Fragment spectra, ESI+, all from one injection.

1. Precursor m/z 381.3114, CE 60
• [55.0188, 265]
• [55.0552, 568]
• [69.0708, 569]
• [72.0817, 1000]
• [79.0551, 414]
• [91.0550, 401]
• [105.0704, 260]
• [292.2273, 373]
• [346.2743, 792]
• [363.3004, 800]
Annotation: Best ion formula, uncertain: C22H41N2O3+. Estimated probability 0.56. Elutes at 4.1 min.
Peak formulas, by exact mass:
- m/z 55.0188 C3H3O+
- m/z 55.0552 C4H7+
- m/z 69.0708 C5H9+
- m/z 72.0817 C4H10N+
- m/z 79.0551 C6H7+
- m/z 91.0550 C7H7+
- m/z 105.0704 C8H9+

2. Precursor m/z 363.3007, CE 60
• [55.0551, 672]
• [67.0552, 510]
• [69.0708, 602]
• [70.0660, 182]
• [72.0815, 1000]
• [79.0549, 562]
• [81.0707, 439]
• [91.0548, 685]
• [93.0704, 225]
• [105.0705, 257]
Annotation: Best ion formula, uncertain: C22H39N2O2+. Estimated probability 0.74. Elutes at 4.2 min.
Peak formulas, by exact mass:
- m/z 55.0551 C4H7+
- m/z 67.0552 C5H7+
- m/z 69.0708 C5H9+
- m/z 70.0660 C4H8N+
- m/z 72.0815 C4H10N+
- m/z 79.0549 C6H7+
- m/z 81.0707 C6H9+
- m/z 91.0548 C7H7+
- m/z 93.0704 C7H9+
- m/z 105.0705 C8H9+

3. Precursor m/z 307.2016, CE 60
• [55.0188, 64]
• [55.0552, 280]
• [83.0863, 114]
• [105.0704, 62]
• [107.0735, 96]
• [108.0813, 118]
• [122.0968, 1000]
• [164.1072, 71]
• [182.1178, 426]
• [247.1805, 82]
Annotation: Best ion formula, uncertain: C17H27N2O3+. Estimated probability 0.51. Elutes at 4.0 min.
Peak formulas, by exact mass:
- m/z 55.0188 C3H3O+
- m/z 55.0552 C4H7+
- m/z 83.0863 C6H11+
- m/z 105.0704 C8H9+
- m/z 108.0813 C7H10N+
- m/z 122.0968 C8H12N+
- m/z 164.1072 C10H14NO+
- m/z 182.1178 C10H16NO2+

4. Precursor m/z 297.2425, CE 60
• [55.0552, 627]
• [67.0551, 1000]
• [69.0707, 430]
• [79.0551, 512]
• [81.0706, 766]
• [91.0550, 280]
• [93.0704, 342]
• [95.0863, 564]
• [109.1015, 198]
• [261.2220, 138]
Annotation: A weak lead: FA 18:2;O, C18H32O3, [M+H]+. Estimated probability 0.58. Elutes at 4.1 min.
Peak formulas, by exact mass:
- m/z 55.0552 C4H7+
- m/z 67.0551 C5H7+
- m/z 69.0707 C5H9+
- m/z 79.0551 C6H7+
- m/z 81.0706 C6H9+
- m/z 91.0550 C7H7+
- m/z 93.0704 C7H9+
- m/z 95.0863 C7H11+
- m/z 109.1015 C8H13+
- m/z 261.2220 C18H29O+ loss of 2 H2O

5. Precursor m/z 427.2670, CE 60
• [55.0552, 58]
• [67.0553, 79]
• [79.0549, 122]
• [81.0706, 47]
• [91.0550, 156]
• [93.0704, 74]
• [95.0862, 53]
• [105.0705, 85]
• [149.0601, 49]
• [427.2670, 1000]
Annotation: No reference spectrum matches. Formula: undetermined. Fragments with one fitting formula: 105.0705 C8H9+, 95.0862 C7H11+, 93.0704 C7H9+, 91.0550 C7H7+, 81.0706 C6H9+, 79.0549 C6H7+. Possible markers: 91.0550 (benzyl or tropylium). Elutes at 4.0 min.

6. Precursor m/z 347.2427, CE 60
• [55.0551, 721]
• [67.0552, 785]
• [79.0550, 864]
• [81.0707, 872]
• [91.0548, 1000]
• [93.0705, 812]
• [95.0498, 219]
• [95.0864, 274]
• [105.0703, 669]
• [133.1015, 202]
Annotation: Likely formula C18H34O6 ([M+H]+, ion C18H35O6+). Estimated probability 0.77. Elutes at 4.1 min.
Peak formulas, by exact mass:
- m/z 55.0551 C4H7+
- m/z 67.0552 C5H7+
- m/z 79.0550 C6H7+
- m/z 81.0707 C6H9+
- m/z 91.0548 C7H7+
- m/z 93.0705 C7H9+
- m/z 95.0498 C6H7O+
- m/z 95.0864 C7H11+
- m/z 105.0703 C8H9+
- m/z 133.1015 C10H13+

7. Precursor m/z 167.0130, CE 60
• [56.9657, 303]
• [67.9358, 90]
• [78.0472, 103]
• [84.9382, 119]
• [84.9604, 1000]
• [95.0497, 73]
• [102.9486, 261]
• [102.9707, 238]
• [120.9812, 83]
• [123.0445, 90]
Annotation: Reads as inorganic or metal-containing ion. Estimated probability 0.65. Elutes at 4.1 min.

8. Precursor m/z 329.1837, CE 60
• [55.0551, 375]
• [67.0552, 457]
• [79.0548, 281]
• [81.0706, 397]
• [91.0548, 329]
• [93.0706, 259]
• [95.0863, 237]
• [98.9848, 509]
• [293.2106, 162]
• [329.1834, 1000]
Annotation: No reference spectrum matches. Formula: undetermined. Fragments with one fitting formula: 95.0863 C7H11+, 93.0706 C7H9+, 91.0548 C7H7+, 81.0706 C6H9+, 79.0548 C6H7+. Possible markers: 91.0548 (benzyl or tropylium). Elutes at 4.1 min.

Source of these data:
Organism: Rattus norvegicus
MS platform: Thermo Q Exactive Orbitrap
Run details: material: feces; health: CCl4-induced liver fibrosis; treatment: normal saline (CCl4 model control); time: 2 weeks; sample source: normal saline; concentration: 0.90%
Project: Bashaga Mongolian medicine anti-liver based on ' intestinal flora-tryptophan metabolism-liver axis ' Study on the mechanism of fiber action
